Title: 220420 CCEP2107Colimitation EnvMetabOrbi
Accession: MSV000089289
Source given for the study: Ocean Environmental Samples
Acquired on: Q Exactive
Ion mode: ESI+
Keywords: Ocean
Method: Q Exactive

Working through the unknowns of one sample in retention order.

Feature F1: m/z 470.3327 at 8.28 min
81.0701, 275 <C6H9+> / 89.0599, 424 <C4H9O2+> / 95.0856, 249 <C7H11+> / 109.0648, 200 <C7H9O+> / 121.1012, 295 <C9H13+> / 133.0860, 325 / 139.1119, 767 <C9H15O+> / 171.1382, 999 <C10H19O2+> / 283.1741, 371 / 435.1982, 247
Annotation: Ion C22H48NO9+, likely [M+NH4]+ of C22H44O9; structure open. This scan alone may not settle the call.

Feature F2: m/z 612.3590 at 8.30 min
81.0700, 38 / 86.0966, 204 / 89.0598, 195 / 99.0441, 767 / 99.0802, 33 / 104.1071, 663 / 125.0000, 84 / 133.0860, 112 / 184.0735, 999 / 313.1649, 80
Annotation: Fragments with one fitting formula: 104.1071 C5H14NO+, 99.0441 C5H7O2+, 89.0598 C4H9O2+, 86.0966 C5H12N+.

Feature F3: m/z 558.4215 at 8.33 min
89.0600, 60 <C4H9O2+> / 104.1071, 172 / 115.0755, 158 <C6H11O2+> / 117.0911, 999 <C6H13O2+> / 139.1119, 63 <C9H15O+> / 171.1382, 59 <C10H19O2+> / 175.1331, 404 <C9H19O3+> / 184.0735, 232 <C9H12O4+•> / 233.1750, 180 <C12H25O4+> / 291.2165, 50 <C15H31O5+>
Annotation: [M+NH4]+ of C27H56O10; best candidate, uncertain: PPG (9), CC(O)COC(C)COC(C)COC(C)COC(C)COC(C)COC(C)COC(C)COC(C)CO. Likely class: Organooxygen compounds.
Candidates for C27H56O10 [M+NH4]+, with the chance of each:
PPG (9), CC(O)COC(C)COC(C)COC(C)COC(C)COC(C)COC(C)COC(C)COC(C)CO 0.64
other 0.36

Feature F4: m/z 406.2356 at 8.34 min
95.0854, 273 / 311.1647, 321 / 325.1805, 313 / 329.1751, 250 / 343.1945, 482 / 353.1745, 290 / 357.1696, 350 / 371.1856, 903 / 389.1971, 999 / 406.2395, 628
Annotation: Fragments with one fitting formula: 95.0854 C7H11+.

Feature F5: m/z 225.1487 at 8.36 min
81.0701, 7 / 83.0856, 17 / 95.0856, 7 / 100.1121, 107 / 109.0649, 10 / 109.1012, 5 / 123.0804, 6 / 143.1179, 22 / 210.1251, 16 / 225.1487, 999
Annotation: Ion formula C13H21O3+; adduct and structure open. This scan alone may not settle the call.

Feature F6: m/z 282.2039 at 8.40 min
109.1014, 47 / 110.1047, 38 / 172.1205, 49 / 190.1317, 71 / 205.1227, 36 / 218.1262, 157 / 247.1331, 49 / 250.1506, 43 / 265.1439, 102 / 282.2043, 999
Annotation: Best ion formula, uncertain: C14H29NNaO3+. This ion alone may not settle the call.

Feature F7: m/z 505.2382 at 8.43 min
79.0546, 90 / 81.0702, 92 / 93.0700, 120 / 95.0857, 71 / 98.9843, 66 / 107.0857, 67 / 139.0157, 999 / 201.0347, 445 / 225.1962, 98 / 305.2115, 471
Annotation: Fragments with one fitting formula: 107.0857 C8H11+, 95.0857 C7H11+, 93.0700 C7H9+, 81.0702 C6H9+, 79.0546 C6H7+.

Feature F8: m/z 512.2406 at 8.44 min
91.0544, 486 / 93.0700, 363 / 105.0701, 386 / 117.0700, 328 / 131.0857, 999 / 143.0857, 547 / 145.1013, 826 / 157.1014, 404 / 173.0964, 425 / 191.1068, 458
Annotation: Candidate ion formulas, none certain: C25H39NO8P+ (score 0.46, explains 100%). Fragments with one fitting formula: 157.1014 C12H13+, 145.1013 C11H13+, 143.0857 C11H11+, 131.0857 C10H11+, 117.0700 C9H9+, 105.0701 C8H9+, 93.0700 C7H9+, 91.0544 C7H7+.

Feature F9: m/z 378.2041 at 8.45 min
149.0962, 299 <C10H13O+> / 187.1120, 389 <C13H15O+> / 233.1175, 339 / 257.1308, 370 <C14H22ClO2+> / 271.1696, 341 / 287.1046, 356 / 297.1609, 392 / 303.1358, 414 <C15H24ClO4+ loss of C3H9NO> / 325.1559, 686 / 343.1648, 999
Annotation: Best ion formula, uncertain: C18H33ClNO5+.

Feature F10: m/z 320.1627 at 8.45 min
147.0806, 61 <C10H11O+> / 165.0912, 78 <C10H13O2+> / 193.0861, 98 / 203.1432, 255 <C14H19O+> / 228.1021, 54 / 231.1383, 129 / 249.1488, 999 / 267.1595, 229 / 285.1250, 59 <C15H22ClO3+ loss of H2O + NH3> / 303.1351, 104
Annotation: Best ion formula, uncertain: C15H27ClNO4+.

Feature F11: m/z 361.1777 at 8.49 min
107.0856, 620 <C8H11+> / 121.1013, 634 <C9H13+> / 149.0963, 607 <C10H13O+> / 179.1068, 999 <C11H15O2+> / 205.1225, 635 / 217.1590, 634 <C15H21O+> / 235.1696, 803 <C15H23O2+> / 257.1310, 587 <C14H22ClO2+> / 261.1853, 791 <C17H25O2+ loss of CH5ClO3> / 289.1802, 748 <C18H25O3+ loss of H5ClO2>
Annotation: Best ion formula, uncertain: C18H30ClO5+. This ion alone may not settle the call.

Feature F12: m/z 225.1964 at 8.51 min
83.0858, 48 <C6H11+ (piece *C1CCCCC1)> / 100.1122, 378 <C6H14N+ (piece *NC1CCCCC1)> / 107.0857, 28 <C8H11+> / 143.1181, 72 <C7H15N2O+ (piece *NC(=O)NC1CCCCC1)> / 147.1169, 38 <C11H15+ loss of C2H10N2O> / 151.1120, 46 <C10H15O+ loss of C3H10N2> / 165.1279, 29 <C11H17O+ loss of C2H8N2> / 193.1227, 34 / 207.1381, 35 / 225.1965, 999 <C13H25N2O+ precursor>
Annotation: Likely Dicyclohexylurea, O=C(NC1CCCCC1)NC1CCCCC1 (C13H24N2O, [M+H]+). Likely class: Organic carbonic acids and derivatives.
Candidates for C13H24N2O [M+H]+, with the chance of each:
Dicyclohexylurea, O=C(NC1CCCCC1)NC1CCCCC1 0.71
other 0.29

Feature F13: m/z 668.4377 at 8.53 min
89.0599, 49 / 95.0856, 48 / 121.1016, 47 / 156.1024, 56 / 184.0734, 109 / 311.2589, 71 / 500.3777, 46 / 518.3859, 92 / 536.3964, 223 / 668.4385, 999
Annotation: Losses from the precursor: C5H8O4 to 536.3964. Fragments with one fitting formula: 156.1024 C8H14NO2+, 121.1016 C9H13+, 95.0856 C7H11+, 89.0599 C4H9O2+.

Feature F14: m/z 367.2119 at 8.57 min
83.0858, 62 <C6H11+> / 93.0700, 171 <C7H9+> / 95.0493, 136 <C6H7O+> / 95.0856, 134 <C7H11+> / 97.0650, 86 <C6H9O+> / 109.0649, 64 <C7H9O+> / 111.0806, 397 <C7H11O+> / 121.0649, 64 <C8H9O+> / 139.0755, 999 <C8H11O2+> / 171.1019, 725 <C9H15O3+>
Annotation: Ion C20H31O6+, likely [M+H]+ of C20H30O6; structure open.

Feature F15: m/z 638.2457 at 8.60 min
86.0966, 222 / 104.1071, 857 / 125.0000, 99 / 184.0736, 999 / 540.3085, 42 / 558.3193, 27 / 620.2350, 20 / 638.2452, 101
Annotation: Fragments with one fitting formula: 104.1071 C5H14NO+, 86.0966 C5H12N+.

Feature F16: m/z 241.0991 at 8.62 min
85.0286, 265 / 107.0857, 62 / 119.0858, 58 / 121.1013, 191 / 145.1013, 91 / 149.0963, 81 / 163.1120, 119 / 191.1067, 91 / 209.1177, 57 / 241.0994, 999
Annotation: Candidate ion formulas, none certain: C13H18ClO2+ (score 0.35, explains 81%); C12H18O3P+ (score 0.28, explains 81%). Fragments with one fitting formula: 163.1120 C11H15O+, 149.0963 C10H13O+, 145.1013 C11H13+, 121.1013 C9H13+, 119.0858 C9H11+, 107.0857 C8H11+, 85.0286 C4H5O2+.

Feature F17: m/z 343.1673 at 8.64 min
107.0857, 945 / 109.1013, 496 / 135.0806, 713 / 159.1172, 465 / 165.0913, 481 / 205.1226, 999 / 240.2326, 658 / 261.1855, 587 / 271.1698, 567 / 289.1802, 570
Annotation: Candidate ion formulas, none certain: C17H28O5P+ (score 0.29, explains 79%). Fragments with one fitting formula: 165.0913 C10H13O2+, 159.1172 C12H15+, 135.0806 C9H11O+, 109.1013 C8H13+, 107.0857 C8H11+.

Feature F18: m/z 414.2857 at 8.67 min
93.0700, 667 <C7H9+> / 97.0650, 672 <C6H9O+> / 101.0600, 999 <C5H9O2+> / 117.0699, 686 <C9H9+> / 119.0857, 646 <C9H11+> / 129.0548, 755 <C6H9O3+> / 131.0858, 907 <C10H11+> / 167.0709, 872 <C9H11O3+> / 185.1326, 704 <C14H17+> / 195.1016, 804 <C11H15O3+>
Annotation: Ion C22H40NO6+, likely [M+NH4]+ of C22H36O6; structure open.

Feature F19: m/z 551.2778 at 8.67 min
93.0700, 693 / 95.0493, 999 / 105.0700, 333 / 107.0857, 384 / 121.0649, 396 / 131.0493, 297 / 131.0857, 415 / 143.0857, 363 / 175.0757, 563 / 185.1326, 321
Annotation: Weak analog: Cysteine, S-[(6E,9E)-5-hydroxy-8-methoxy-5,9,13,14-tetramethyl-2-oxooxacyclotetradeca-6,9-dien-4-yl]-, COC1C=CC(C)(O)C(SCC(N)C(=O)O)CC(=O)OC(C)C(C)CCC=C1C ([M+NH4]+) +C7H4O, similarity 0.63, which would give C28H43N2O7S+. Fragments with one fitting formula: 143.0857 C11H11+, 131.0857 C10H11+, 121.0649 C8H9O+, 107.0857 C8H11+, 105.0700 C8H9+, 95.0493 C6H7O+, 93.0700 C7H9+.

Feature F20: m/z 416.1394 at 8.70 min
81.0701, 376 <C6H9+> / 109.0649, 999 <C7H9O+> / 114.0914, 281 <C6H12NO+> / 126.0913, 431 <C7H12NO+> / 145.1011, 257 <C11H13+> / 145.1335, 306 / 181.0859, 409 <C10H13O3+> / 219.0574, 414 <C13H12ClO+> / 251.1445, 332 <C15H22ClN+•> / 367.1754, 256
Annotation: Ion C20H28Cl2NO4+, likely [M+H]+ of C20H27Cl2NO4; structure open.

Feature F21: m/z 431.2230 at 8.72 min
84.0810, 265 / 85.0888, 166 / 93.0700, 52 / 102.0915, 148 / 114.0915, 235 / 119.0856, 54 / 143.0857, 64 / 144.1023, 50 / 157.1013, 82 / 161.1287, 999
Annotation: Candidate ion formulas, none certain: C22H37Cl2N2O2+ (score 0.09, explains 100%). Fragments with one fitting formula: 161.1287 C7H17N2O2+, 157.1013 C12H13+, 144.1023 C7H14NO2+, 143.0857 C11H11+, 119.0856 C9H11+, 114.0915 C6H12NO+, 102.0915 C5H12NO+, 93.0700 C7H9+, 84.0810 C5H10N+.

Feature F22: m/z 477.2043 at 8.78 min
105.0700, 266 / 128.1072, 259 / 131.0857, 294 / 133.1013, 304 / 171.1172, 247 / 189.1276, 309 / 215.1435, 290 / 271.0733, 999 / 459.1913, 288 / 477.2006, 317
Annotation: Fragments with one fitting formula: 171.1172 C13H15+, 131.0857 C10H11+, 128.1072 C7H14NO+, 105.0700 C8H9+.

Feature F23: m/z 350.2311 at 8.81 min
95.0857, 64 <C7H11+> / 107.0857, 57 <C8H11+> / 119.0857, 64 <C9H11+> / 287.1646, 58 / 312.3096, 63 / 315.1592, 91 / 315.1961, 99 / 333.1696, 129 / 333.2063, 112 / 350.2308, 999 <C18H33NNaO4+ precursor>
Annotation: Ion formula C18H33NNaO4+; adduct and structure open. This ion alone may not settle the call.

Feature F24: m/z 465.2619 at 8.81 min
81.0701, 103 <C6H9+> / 83.0858, 150 <C6H11+> / 95.0856, 91 <C7H11+> / 97.1013, 138 <C7H13+> / 98.9843, 251 <H4O4P+> / 121.1012, 99 <C9H13+> / 155.0106, 581 <C3H8O5P+> / 237.2212, 89 <C16H29O+> / 311.2585, 999 <C19H35O3+> / 447.2511, 161 <C22H40O7P+ loss of H2O>
Annotation: Best ion formula, uncertain: C22H42O8P+.

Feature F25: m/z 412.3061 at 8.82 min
81.0701, 494 <C6H9+> / 95.0857, 534 <C7H11+> / 107.0856, 554 <C8H11+> / 119.0855, 654 <C9H11+> / 311.2951, 999 <C20H39O2+> / 317.1750, 528 / 345.1699, 660 / 363.1805, 673 / 377.1960, 739 / 395.2076, 476
Annotation: Ion C23H42NO5+, likely [M+NH4]+ of C23H38O5; structure open.

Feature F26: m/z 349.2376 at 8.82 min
81.0702, 540 <C6H9+> / 91.0544, 616 <C7H7+> / 93.0700, 651 <C7H9+> / 95.0857, 543 <C7H11+> / 119.0856, 547 <C9H11+> / 131.0857, 658 <C10H11+> / 133.1013, 572 / 142.1593, 843 / 145.1014, 507 <C11H13+> / 311.3062, 999
Annotation: Ion C21H33O4+, likely [M+H]+ of C21H32O4; structure open.

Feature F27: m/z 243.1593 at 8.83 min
81.0702, 132 <C6H9+> / 105.0701, 110 <C8H9+> / 123.1170, 112 <C9H15+> / 147.1170, 728 <C11H15+ loss of C2H8O4> / 157.1014, 125 <C12H13+ loss of CH10O4> / 165.1277, 333 <C11H17O+ loss of C2H6O3> / 175.1120, 180 <C12H15O+ loss of CH8O3> / 193.1227, 122 <C12H17O2+ loss of CH6O2> / 211.1332, 138 <C12H19O3+ loss of CH4O> / 229.1439, 999 <C12H21O4+ loss of CH2>
Annotation: A weak lead: FA 12:2;O2 methyl ester, C13H22O4, [M+H]+.

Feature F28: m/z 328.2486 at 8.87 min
95.0856, 130 <C7H11+> / 129.0911, 131 <C7H13O2+> / 140.1071, 245 <C8H14NO+> / 155.1068, 181 <C9H15O2+> / 158.1178, 999 <C8H16NO2+> / 176.1284, 450 <C8H18NO3+> / 279.1588, 133 / 293.1747, 158 / 310.2376, 170 <C18H32NO3+ loss of H2O> / 328.2488, 381 <C18H34NO4+ precursor>
Annotation: [M+H]+ of C18H33NO4; probably CC(C)CC1NC(=O)CCCCCCCC(C)OC(=O)CC1O or a near isomer.

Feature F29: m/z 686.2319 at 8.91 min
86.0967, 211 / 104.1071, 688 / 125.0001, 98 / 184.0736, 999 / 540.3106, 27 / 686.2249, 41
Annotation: Fragments with one fitting formula: 104.1071 C5H14NO+, 86.0967 C5H12N+.

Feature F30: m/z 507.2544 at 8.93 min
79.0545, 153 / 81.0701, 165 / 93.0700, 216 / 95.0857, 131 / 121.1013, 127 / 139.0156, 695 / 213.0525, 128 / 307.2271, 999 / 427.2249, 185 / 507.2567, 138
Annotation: Fragments with one fitting formula: 121.1013 C9H13+, 95.0857 C7H11+, 93.0700 C7H9+, 81.0701 C6H9+, 79.0545 C6H7+.

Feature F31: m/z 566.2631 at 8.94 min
91.0543, 383 <C7H7+> / 119.0857, 368 <C9H11+> / 121.1013, 454 <C9H13+> / 131.0857, 427 <C10H11+> / 133.1013, 926 / 145.1013, 339 <C11H13+> / 147.1170, 688 <C11H15+> / 171.1170, 362 <C13H15+> / 213.1640, 999 <C16H21+> / 231.1747, 830 <C16H23O+>
Annotation: A weak lead: SQMG 16:4, C25H40O11S, [M+NH4]+.

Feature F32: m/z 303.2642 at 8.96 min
121.1013, 55 <C9H13+> / 163.1483, 85 <C12H19+> / 180.1748, 97 / 181.1588, 46 / 203.1433, 39 / 208.1697, 63 <C13H22NO+ loss of C3H13NO2> / 221.1539, 45 / 226.1804, 999 <C13H24NO2+ loss of C3H11NO> / 258.2067, 193 <C14H28NO3+ loss of C2H7N> / 259.1907, 110
Annotation: Best ion formula, uncertain: C16H35N2O3+.

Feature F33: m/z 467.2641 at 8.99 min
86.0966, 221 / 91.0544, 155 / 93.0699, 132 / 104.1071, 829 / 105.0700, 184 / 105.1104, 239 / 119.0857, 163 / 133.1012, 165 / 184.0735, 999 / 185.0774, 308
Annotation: Fragments with one fitting formula: 119.0857 C9H11+, 105.0700 C8H9+, 104.1071 C5H14NO+, 93.0699 C7H9+, 91.0544 C7H7+, 86.0966 C5H12N+.

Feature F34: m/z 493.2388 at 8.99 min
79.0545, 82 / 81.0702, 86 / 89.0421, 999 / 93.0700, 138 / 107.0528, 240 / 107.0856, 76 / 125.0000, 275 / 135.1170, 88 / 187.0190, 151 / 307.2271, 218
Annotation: Fragments with one fitting formula: 135.1170 C10H15+, 107.0856 C8H11+, 93.0700 C7H9+, 81.0702 C6H9+, 79.0545 C6H7+.
